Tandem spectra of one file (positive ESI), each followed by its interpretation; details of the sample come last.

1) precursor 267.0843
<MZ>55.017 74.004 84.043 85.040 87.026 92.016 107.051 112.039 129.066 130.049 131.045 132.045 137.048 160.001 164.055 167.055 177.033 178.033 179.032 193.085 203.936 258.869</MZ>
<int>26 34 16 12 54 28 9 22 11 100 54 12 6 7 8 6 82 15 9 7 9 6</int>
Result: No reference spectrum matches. Formula candidates: C9H19N2O3S2+ (score 0.39, explains 61%). By mass alone: 130.049 C5H8NO3+, 129.066 C5H9N2O2+, 112.039 C5H6NO2+, 85.040 C3H5N2O+. tR 9.3 min.

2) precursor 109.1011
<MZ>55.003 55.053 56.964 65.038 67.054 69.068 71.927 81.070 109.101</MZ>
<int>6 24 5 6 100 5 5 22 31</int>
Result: Best ion formula, uncertain: C8H13+. This ion alone may not settle the call. Estimated probability 0.88. tR 9.9 min.
Assigned peaks: 109.101: C8H13+ precursor; 81.070: C6H9+ (C2H4 lost); 67.054: C5H7+ (C3H6 lost); 65.038: C5H5+ (C3H8 lost)

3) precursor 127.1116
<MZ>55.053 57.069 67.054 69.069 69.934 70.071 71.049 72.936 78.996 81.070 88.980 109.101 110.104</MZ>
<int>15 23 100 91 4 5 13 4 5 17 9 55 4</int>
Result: Ion C8H15O+, likely [M+H]+ of C8H14O; structure open. Estimated probability 0.88. tR 9.9 min.
Assigned peaks: 109.101: C8H13+ (H2O lost); 81.070: C6H9+ (C2H6O lost); 71.049: C4H7O+ (C4H8 lost); 69.069: C5H9+ (C3H6O lost); 67.054: C5H7+ (C3H8O lost); 57.069: C4H9+ (C4H6O lost)

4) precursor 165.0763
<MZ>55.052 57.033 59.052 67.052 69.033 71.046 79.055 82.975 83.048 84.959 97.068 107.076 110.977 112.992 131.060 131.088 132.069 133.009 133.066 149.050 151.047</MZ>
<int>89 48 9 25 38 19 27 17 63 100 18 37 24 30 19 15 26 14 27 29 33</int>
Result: Ion C6H13O5+, likely [M+H]+ of C6H12O5; structure open. tR 10.2 min.

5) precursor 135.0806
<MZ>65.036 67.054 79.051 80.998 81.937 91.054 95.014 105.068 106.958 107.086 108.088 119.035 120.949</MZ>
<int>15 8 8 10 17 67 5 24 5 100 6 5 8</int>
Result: Ion C9H11O+, likely [M+H]+ of C9H10O; structure open. A better scan would help confirm this. Estimated probability 0.82. tR 10.2 min.
Possible structures for C9H10O [M+H]+ (probability): 3,4-Dimethylbenzaldehyde, Cc1ccc(C=O)cc1C, p=0.13; 2,4-Dimethylbenzaldehyde, Cc1ccc(C=O)c(C)c1, p=0.07; 3,5-Dimethylbenzaldehyde, Cc1cc(C)cc(C=O)c1, p=0.04; none of these, p=0.76
Assigned peaks: 107.086: C8H11+ (CO lost); 91.054: C7H7+ (C2H4O lost); 67.054: C5H7+ (C4H4O lost)

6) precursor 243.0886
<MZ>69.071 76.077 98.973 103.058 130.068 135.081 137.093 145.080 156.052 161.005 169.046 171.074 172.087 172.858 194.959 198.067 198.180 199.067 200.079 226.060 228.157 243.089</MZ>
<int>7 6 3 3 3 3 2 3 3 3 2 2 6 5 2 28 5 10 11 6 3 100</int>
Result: Tentatively lumichrome, Cc1cc2nc3[nH]c(=O)[nH]c(=O)c3nc2cc1C (C12H10N4O2, [M+H]+). tR 10.5 min.

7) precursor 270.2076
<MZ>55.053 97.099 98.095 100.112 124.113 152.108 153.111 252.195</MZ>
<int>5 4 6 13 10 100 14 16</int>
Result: Best ion formula, uncertain: C15H28NO3+. This spectrum alone may not be enough to confirm it. Estimated probability 0.68. tR 13.3 min.
Assigned peaks: 252.195: C15H26NO2+ (H2O lost); 152.108: C9H14NO+; 100.112: C6H14N+

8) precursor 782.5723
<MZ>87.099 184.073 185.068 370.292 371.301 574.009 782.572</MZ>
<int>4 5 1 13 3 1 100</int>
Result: Best ion formula, uncertain: C44H81NO8P+. tR 14.4 min.

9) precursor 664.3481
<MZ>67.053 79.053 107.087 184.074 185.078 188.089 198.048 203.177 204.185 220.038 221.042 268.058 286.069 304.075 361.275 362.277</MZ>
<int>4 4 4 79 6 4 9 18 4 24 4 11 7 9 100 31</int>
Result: Best ion formula, uncertain: C31H55NO12P+. Estimated probability 0.72. tR 14.5 min.
Possible structures for C31H54NO12P [M+H]+ (probability): CCCCCC=CCC=CCC=CCC=CCCCC(=O)OC(CO)COP(=O)(O)OCCNCC1(O)OCC(O)C(O)C1O (in silico), p=0.08; CCCCCC=CCC=CCC=CCC=CCCCC(=O)OCC(O)COP(=O)(O)OCCNCC1(O)OCC(O)C(O)C1O (in silico), p=0.03; none of these, p=0.89
Assigned peaks: 361.275: C23H37O3+; 286.069: C8H17NO8P+; 268.058: C8H15NO7P+; 220.038: C7H11NO5P+; 184.074: C5H15NO4P+

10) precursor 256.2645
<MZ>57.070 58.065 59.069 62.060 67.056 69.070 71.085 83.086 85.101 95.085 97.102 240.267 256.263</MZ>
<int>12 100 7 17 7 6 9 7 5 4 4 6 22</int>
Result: Tentatively 2-hydroxy-N,N-dimethyltetradecan-1-amine oxide, CCCCCCCCCCCCC(O)C[N+](C)(C)[O-] or a related isomer (C16H35NO2, [M+H-H2O]+). Estimated probability 0.60. tR 14.7 min.
Possible structures for C16H35NO2 [M+H-H2O]+ (probability): 2-hydroxy-N,N-dimethyltetradecan-1-amine oxide, CCCCCCCCCCCCC(O)C[N+](C)(C)[O-], p=0.60; none of these, p=0.40
Assigned peaks: 256.263: C16H34NO+ precursor; 95.085: C7H11+; 85.101: C6H13+; 83.086: C6H11+; 71.085: C5H11+; 69.070: C5H9+; 62.060: C2H8NO+; 58.065: C3H8N+; 57.070: C4H9+

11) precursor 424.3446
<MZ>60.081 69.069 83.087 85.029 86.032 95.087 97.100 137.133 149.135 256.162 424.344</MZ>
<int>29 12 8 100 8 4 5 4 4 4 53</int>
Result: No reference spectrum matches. Formula candidates: C25H46NO4+ (score 0.69, explains 40%). If right, neutral C25H45NO4, [M+H]+. Under C25H46NO4+: fragments: 137.133 C10H17+, 97.100 C7H13+, 85.029 C4H5O2+, 83.087 C6H11+, 60.081 C3H10N+. tR 15.0 min.

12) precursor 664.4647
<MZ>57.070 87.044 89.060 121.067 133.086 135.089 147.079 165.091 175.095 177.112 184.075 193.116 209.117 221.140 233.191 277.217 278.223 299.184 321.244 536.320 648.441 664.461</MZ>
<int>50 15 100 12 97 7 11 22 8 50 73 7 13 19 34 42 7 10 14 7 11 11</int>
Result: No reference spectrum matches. No formula scored well. By mass alone: 133.086 C6H13O3+, 89.060 C4H9O2+, 87.044 C4H7O2+, 57.070 C4H9+. tR 15.1 min.

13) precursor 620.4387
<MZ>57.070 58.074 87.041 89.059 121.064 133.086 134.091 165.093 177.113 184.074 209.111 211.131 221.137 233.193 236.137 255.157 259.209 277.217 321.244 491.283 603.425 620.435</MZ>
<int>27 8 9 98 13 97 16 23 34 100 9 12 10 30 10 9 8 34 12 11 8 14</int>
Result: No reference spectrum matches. No formula scored well. By mass alone: 133.086 C6H13O3+, 89.059 C4H9O2+, 57.070 C4H9+. tR 15.1 min.

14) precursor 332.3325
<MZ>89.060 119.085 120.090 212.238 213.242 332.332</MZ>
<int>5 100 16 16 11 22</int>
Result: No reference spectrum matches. Formula candidates: C23H42N+ (score 0.27, explains 30%). By mass alone: 119.085 C9H11+, 89.060 C4H9O2+. tR 15.2 min.

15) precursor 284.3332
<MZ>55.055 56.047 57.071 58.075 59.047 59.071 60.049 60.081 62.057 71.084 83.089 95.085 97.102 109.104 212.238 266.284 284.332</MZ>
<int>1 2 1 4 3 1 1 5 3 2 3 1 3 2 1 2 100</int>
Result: Best ion formula, uncertain: C19H42N+. tR 15.6 min.

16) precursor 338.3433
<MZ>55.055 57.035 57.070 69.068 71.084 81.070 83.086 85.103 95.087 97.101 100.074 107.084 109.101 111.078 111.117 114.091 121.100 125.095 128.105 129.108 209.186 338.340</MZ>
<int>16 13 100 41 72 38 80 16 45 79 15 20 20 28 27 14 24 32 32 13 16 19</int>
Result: A weak lead: FA 22:1 amide, C22H43NO, [M+H]+. Estimated probability 0.55. tR 15.7 min.
Assigned peaks: 338.340: C22H44NO+ precursor; 125.095: C8H13O+; 121.100: C9H13+; 114.091: C6H12NO+; 111.117: C8H15+; 109.101: C8H13+; 97.101: C7H13+; 83.086: C6H11+; 81.070: C6H9+; 57.070: C4H9+; 55.055: C4H7+

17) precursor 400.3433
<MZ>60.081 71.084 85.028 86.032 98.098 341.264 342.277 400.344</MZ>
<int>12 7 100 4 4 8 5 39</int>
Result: Best ion formula, uncertain: C23H46NO4+. This spectrum alone may not be enough to confirm it. Estimated probability 0.67. tR 15.9 min.
Assigned peaks: 400.344: C23H46NO4+ precursor; 85.028: C4H5O2+; 60.081: C3H10N+

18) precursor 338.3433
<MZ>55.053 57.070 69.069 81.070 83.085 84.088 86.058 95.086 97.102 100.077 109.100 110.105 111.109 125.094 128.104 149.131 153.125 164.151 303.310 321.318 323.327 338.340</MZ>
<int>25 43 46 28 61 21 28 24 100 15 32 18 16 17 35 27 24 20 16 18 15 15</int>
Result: Ion formula C22H44NO+; adduct and structure open. tR 16.2 min.

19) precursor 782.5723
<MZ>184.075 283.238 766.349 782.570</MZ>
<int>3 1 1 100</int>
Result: Ion C44H81NO8P+, likely [M+H]+ of C44H80NO8P; structure open. Likely class: Glycerophospholipids. Estimated probability 0.90. tR 16.9 min.
Assigned peaks: 782.570: C44H81NO8P+ precursor; 184.075: C12H10NO+

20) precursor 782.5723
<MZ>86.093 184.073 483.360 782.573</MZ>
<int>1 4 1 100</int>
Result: Ion C44H81NO8P+, likely [M+H]+ of C44H80NO8P; structure open. Likely class: Glycerophospholipids. Estimated probability 0.83. tR 17.4 min.
Assigned peaks: 782.573: C44H81NO8P+ precursor; 483.360: C28H52O4P+; 184.073: C5H15NO4P+

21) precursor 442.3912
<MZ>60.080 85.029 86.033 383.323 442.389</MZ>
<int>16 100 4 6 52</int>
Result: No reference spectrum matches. Formula candidates: C26H52NO4+ (score 0.48, explains 33%). By mass alone: 85.029 C4H5O2+. tR 17.6 min.

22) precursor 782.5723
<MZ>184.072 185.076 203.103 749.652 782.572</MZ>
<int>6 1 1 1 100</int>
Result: Probably PC 36:4, C44H80NO8P, as [M+H]+. Estimated probability 0.82. tR 18.4 min.
Assigned peaks: 782.572: C44H81NO8P+ precursor; 184.072: C5H15NO4P+

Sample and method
Organism: Homo sapiens
Acquired on: 6545 Q-TOF LC/MS
Sample metadata: time: 48 hours; material: lung cancer cell lysate; dose: 10 uM; treatment: DRB18; strain: A549
Dataset: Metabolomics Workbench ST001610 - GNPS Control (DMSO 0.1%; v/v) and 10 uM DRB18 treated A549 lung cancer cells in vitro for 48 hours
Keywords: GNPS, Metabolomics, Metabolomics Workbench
